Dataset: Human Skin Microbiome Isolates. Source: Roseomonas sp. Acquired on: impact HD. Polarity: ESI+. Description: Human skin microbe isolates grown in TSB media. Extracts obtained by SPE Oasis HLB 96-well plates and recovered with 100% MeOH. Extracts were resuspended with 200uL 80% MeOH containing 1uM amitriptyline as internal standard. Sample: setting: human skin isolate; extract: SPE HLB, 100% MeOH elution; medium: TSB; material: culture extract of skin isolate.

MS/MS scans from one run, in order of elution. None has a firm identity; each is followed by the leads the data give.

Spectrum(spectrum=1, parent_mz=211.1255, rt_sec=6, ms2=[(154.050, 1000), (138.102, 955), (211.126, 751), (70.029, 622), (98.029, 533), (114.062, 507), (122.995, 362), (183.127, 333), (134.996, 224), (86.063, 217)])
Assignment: No annotation.

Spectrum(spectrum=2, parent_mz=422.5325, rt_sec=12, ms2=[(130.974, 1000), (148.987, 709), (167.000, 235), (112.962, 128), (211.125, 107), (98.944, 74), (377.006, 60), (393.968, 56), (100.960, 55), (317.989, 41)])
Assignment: Likely inorganic or metal-containing ion. (p = 0.80)

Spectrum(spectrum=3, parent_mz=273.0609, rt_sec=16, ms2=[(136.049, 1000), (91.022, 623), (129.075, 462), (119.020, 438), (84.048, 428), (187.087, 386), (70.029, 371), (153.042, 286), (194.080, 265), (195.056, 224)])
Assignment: Fragments with one fitting formula: 70.029 C3H4NO+.

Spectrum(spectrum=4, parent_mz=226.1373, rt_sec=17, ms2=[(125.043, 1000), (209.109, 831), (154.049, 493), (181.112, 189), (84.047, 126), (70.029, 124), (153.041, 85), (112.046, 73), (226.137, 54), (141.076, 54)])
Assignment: Losses from the precursor: NH3 to 209.109.

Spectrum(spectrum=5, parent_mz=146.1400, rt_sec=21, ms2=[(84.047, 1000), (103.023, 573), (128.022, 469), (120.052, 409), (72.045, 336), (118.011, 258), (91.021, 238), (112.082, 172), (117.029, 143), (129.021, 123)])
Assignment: Unknown.

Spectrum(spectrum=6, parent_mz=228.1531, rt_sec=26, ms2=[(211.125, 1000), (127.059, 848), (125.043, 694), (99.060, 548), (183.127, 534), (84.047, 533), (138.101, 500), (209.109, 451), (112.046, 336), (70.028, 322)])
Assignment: Losses from the precursor: NH3 to 211.125.

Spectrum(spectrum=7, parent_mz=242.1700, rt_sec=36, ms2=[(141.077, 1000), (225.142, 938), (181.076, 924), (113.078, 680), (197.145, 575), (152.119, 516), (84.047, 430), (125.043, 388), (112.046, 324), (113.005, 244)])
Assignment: Losses from the precursor: NH3 to 225.142. Fragments with one fitting formula: 141.077 C5H9N4O+.

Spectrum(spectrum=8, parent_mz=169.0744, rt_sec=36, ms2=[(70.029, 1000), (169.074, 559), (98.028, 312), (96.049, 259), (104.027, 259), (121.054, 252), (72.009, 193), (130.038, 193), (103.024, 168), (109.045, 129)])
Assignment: Not annotated.
